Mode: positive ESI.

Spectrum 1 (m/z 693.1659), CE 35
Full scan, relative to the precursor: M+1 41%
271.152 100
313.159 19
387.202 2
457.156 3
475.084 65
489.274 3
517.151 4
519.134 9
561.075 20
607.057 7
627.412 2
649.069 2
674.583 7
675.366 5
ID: Candidate ion formulas, none certain: C29H34NaO18+ (74% of fragment height). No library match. RT 3217 s.

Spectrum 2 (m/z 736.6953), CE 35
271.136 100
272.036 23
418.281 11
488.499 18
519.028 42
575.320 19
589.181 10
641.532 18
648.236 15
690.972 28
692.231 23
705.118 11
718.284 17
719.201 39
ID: Ion formula probably C50H90NO2+. Much of the strong signal is not assigned to this ion. RT 3665 s.

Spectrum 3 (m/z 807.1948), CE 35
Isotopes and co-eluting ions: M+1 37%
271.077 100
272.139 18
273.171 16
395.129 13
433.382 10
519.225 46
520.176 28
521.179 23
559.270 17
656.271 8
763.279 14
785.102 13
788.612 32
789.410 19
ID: Ion formula probably C34H40NaO21+. RT 3232 s.

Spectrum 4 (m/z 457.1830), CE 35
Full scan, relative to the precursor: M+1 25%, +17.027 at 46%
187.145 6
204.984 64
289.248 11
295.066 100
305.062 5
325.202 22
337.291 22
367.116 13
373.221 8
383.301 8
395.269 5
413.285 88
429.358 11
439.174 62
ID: Ion formula probably C23H30NaO8+. Much of the strong signal is not assigned to this ion. RT 2563 s.

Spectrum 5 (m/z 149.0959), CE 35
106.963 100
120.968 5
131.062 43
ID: Ion formula probably C10H13O+. Much of the strong signal is not assigned to this ion. RT 3746 s.

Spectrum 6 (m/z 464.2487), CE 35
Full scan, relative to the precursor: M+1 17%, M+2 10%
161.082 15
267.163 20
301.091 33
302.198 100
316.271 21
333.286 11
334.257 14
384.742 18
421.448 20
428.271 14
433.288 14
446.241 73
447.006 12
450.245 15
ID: Ion formula probably C21H38NO10+. RT 2973 s.

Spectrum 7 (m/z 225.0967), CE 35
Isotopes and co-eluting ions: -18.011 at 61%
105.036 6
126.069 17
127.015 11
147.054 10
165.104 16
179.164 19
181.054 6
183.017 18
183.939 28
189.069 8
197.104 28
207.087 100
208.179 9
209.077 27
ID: Precursor loses H2O to 207.087. Candidate ion formulas, none certain: C8H17O7+ (14% of fragment height). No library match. RT 3560 s.

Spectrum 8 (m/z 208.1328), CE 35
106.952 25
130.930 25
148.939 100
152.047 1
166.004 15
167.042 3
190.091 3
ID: Ion formula probably C12H18NO2+. Much of the strong signal is not assigned to this ion. RT 3744 s.

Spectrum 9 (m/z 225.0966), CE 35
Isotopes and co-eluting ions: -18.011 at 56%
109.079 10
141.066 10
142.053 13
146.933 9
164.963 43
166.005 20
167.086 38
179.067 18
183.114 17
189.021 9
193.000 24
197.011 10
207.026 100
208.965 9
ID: No confident formula. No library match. RT 3258 s.

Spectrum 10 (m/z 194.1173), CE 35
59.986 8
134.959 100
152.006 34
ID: Ion formula probably C11H16NO2+. Much of the strong signal is not assigned to this ion. RT 3372 s.

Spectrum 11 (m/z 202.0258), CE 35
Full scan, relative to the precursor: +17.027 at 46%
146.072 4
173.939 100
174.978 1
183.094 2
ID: Likely inorganic or metal-containing ion. Confidence 0.65. RT 4313 s.

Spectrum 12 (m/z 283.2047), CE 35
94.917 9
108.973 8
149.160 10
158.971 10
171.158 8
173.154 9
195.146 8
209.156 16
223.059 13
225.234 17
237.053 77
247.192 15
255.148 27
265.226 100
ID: No confident formula. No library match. RT 4279 s.

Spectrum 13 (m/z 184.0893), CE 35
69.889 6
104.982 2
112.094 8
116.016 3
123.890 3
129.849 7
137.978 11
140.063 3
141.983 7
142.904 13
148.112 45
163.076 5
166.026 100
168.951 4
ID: Precursor loses HCl to 148.112. No confident formula. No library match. RT 4345 s.

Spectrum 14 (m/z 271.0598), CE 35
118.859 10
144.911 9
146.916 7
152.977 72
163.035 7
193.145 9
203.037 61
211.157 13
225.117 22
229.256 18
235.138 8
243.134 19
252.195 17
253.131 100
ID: Ion formula probably C15H11O5+. This scan alone may not settle the call. Much of the strong signal is not assigned to this ion. RT 3856 s.

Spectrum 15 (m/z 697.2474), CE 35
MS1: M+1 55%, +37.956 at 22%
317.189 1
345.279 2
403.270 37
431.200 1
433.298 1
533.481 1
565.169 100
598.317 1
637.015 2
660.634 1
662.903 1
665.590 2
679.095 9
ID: Candidate ion formulas, none certain: C34H42NaO14+ (64% of fragment height); C31H41N2O16+ (68% of fragment height). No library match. RT 3657 s.

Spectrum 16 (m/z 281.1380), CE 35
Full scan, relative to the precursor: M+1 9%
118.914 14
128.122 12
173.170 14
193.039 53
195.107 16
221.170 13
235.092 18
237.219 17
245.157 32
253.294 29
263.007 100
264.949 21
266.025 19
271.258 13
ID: Ion formula probably C15H21O5+. This scan alone may not settle the call. Much of the strong signal is not assigned to this ion. RT 2548 s.

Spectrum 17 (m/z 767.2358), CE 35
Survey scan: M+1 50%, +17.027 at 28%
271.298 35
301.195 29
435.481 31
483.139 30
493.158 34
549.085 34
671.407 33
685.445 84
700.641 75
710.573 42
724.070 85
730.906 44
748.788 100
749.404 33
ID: Ion formula probably C33H44NaO19+. Much of the strong signal is not assigned to this ion. RT 3607 s.

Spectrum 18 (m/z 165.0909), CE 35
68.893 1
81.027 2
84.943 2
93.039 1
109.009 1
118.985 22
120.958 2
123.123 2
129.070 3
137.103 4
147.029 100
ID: Ion formula probably C10H13O2+. Much of the strong signal is not assigned to this ion. The spectrum may be mixed. RT 3699 s.

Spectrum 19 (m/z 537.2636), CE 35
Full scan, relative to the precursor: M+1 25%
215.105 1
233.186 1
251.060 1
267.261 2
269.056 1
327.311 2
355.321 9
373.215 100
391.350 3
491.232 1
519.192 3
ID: Candidate ion formulas, none certain: C26H42N4O4PS+ (76% of fragment height). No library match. RT 3942 s.

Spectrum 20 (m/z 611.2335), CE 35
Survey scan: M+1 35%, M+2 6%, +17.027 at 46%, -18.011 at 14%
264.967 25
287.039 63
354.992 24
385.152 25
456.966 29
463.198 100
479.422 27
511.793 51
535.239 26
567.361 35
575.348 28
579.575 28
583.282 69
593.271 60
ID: Ion formula probably C29H39O14+. Much of the strong signal is not assigned to this ion. RT 2780 s.

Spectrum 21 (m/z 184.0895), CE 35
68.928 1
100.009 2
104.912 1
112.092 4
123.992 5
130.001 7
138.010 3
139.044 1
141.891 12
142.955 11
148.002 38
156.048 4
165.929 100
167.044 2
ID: Ion formula probably C6H15O6+. The selected precursor is its M+1 isotope peak. RT 3997 s.

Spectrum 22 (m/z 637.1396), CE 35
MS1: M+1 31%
271.066 100 C8H15O10+
433.076 6 C20H17O11+
475.187 1
507.067 2
619.169 2
ID: Ion formula probably C28H29O17+. Confidence 0.64. RT 2724 s.

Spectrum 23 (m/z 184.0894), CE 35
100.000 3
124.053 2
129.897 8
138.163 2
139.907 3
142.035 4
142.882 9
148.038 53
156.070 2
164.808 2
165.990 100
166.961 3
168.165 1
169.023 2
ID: Ion formula probably C6H15O6+. The selected precursor is its M+1 isotope peak. RT 3890 s.

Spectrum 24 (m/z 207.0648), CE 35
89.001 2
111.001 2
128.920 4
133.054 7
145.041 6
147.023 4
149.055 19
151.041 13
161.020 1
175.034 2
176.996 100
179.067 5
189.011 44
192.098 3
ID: Ion formula probably C11H11O4+. The call may need more than this one scan. Much of the strong signal is not assigned to this ion. The spectrum may be mixed. RT 4074 s.

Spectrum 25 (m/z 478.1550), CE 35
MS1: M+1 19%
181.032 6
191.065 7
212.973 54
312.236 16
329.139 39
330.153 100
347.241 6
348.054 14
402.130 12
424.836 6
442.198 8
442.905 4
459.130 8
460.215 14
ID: Candidate ion formulas, none certain: C23H28NO8S+ (53% of fragment height). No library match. RT 2687 s.

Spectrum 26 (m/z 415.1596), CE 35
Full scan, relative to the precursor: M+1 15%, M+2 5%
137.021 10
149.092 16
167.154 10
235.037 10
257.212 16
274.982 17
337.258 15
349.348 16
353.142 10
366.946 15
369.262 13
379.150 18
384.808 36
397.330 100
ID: No confident formula. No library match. RT 2760 s.

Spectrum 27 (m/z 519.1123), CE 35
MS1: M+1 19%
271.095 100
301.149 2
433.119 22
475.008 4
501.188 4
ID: Candidate ion formulas, none certain: C17H28O16P+ (80% of fragment height). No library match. RT 3478 s.

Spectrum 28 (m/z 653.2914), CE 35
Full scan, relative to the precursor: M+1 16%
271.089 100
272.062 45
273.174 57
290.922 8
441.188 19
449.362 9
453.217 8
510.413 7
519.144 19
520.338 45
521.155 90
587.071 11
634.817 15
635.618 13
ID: Candidate ion formulas, none certain: C23H51N4O13P2+ (64% of fragment height). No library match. RT 4176 s.

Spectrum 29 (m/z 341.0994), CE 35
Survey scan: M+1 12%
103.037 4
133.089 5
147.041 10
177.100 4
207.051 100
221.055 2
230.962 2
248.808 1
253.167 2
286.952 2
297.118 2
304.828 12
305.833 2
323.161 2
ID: No confident formula. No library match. RT 2481 s.

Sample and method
Listed for the study as a whole: Petroselinum crispum, blank sample
MS platform: LTQ-FT (Thermo Fisher Scientific)
This injection: treatment: greenhouse grown, 15N labeled; organism: Petroselinum crispum; cultivar: Paramount; tissue: shoot
Project: LC-MS analysis of parsley
